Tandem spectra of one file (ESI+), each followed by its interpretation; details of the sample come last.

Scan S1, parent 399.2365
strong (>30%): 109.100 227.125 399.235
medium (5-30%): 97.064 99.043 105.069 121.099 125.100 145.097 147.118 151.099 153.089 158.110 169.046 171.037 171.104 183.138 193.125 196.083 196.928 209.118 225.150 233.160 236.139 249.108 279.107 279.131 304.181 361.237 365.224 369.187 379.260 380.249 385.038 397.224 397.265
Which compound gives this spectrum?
Tentative composition C21H35O7+. This scan alone may not settle the call. tR 4.5 min.

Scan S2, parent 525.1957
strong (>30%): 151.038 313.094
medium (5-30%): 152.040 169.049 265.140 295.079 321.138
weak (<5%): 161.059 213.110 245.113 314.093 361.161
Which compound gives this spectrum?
Tentative formulas, best first: C24H28F3N4O6+, score 0.18. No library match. tR 2.9 min.

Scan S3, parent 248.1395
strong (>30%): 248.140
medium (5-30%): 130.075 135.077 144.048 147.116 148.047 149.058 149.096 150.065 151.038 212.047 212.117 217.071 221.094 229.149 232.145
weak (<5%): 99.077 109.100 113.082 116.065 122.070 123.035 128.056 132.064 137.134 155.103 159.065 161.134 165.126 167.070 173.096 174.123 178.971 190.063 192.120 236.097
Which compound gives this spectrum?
Tentative composition C13H18N3O2+. May be an in-source fragment. tR 3.0 min.

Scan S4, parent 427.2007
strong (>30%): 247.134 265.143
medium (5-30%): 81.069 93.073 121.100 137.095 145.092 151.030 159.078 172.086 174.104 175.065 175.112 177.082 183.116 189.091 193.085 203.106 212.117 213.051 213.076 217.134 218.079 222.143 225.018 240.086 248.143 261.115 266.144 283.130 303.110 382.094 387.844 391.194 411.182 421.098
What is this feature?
By mass alone: 172.086 C10H10N3+, 81.069 C6H9+. Formula: undetermined. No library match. tR 1.7 min.

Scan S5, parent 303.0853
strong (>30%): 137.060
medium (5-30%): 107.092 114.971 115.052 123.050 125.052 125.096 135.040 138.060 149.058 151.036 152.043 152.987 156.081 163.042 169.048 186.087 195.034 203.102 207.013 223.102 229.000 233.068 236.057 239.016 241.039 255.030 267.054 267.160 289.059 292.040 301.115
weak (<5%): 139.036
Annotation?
Tentative composition C16H15O6+. tR 1.4 min.
Peaks:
137.060 C8H9O2+ (loss of C8H6O4)
169.048 C8H9O4+ (loss of C8H6O2)

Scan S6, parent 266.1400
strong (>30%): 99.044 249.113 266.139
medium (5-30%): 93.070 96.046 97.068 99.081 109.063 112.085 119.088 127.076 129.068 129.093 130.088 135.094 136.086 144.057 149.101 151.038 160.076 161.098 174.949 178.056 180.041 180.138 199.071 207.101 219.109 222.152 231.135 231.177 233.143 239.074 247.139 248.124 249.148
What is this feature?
Neutral losses: NH3 to 249.113. By mass alone: 127.076 C7H11O2+, 99.081 C6H11O+, 99.044 C5H7O2+. Formula: undetermined. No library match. tR 2.7 min.

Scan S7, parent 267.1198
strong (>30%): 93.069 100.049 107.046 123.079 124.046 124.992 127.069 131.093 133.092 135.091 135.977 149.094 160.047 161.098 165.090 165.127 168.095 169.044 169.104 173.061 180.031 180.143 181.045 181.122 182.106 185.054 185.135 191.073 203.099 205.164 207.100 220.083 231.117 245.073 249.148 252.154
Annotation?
Tentative composition C12H20NaO5+. Another ion of the same compound would help confirm this. tR 3.0 min.

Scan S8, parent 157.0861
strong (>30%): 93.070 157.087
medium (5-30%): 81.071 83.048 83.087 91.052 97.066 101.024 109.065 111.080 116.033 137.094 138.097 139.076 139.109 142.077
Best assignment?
Neutral losses: H2O to 139.076, CH2O2 to 111.080, C4H8 to 101.024, CH2O2 + H2O to 93.070. By mass alone: 111.080 C7H11O+, 93.070 C7H9+. Formula: undetermined. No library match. tR 3.2 min.

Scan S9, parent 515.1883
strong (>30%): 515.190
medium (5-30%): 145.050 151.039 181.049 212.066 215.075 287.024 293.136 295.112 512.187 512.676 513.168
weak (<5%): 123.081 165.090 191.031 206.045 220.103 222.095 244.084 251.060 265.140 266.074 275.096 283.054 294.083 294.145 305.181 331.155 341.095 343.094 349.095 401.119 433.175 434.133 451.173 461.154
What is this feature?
Tentative composition C25H32NaO10+. tR 2.6 min.

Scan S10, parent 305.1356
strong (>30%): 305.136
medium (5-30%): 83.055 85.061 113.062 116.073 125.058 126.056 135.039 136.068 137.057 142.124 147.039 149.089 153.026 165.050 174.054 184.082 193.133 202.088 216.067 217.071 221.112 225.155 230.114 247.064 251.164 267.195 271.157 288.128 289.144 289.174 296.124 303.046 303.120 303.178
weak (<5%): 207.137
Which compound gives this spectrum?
Tentative composition C15H22NaO5+. tR 2.9 min.

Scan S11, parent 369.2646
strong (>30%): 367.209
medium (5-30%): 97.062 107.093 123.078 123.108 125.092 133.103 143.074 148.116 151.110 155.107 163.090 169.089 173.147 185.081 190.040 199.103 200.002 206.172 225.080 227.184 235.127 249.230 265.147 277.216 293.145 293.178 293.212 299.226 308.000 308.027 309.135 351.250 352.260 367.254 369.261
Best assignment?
Tentative composition C21H37O5+. This scan alone may not settle the call. Much of the strong signal is not assigned to this ion. tR 3.8 min.

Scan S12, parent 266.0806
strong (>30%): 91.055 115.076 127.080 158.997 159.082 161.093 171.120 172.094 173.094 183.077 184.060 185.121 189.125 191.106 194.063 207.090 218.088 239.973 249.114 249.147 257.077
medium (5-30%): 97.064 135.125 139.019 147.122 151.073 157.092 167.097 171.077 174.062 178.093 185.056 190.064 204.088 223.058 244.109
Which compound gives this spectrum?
By mass alone: 115.076 C6H11O2+, 91.055 C7H7+. Possible markers: 91.055 (benzyl or tropylium). Formula: undetermined. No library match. tR 2.6 min.

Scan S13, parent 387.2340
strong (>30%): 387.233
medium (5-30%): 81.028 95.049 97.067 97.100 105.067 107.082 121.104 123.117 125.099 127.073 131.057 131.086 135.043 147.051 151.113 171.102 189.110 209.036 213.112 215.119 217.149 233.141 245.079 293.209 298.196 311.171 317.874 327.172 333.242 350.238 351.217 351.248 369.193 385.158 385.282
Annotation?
Tentative composition C21H33F2O4+. Another ion of the same compound would help confirm this. tR 4.0 min.

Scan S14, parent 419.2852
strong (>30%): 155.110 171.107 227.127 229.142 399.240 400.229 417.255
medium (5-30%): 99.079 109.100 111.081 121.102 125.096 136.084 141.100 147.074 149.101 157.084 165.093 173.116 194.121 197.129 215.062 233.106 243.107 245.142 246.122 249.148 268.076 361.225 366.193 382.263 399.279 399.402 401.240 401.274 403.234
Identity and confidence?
Neutral losses: H2O to 401.274, HF to 399.279. By mass alone: 125.096 C8H13O+, 109.100 C8H13+. Formula: undetermined. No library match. tR 4.5 min.

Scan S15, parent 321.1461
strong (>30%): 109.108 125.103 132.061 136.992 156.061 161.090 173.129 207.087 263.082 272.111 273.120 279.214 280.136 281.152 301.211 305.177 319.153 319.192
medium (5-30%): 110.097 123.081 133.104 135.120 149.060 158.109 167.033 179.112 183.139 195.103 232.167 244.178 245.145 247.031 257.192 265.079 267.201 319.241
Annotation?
By mass alone: 123.081 C8H11O+, 110.097 C7H12N+. Formula: undetermined. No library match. tR 4.4 min.

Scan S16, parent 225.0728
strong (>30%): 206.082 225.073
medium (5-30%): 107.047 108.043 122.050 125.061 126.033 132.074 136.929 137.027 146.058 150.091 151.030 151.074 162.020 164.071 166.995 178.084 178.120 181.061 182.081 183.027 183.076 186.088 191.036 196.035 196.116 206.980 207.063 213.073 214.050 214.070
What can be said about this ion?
Neutral losses: C3H6 to 183.027. Formula: undetermined. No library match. tR 0.7 min.
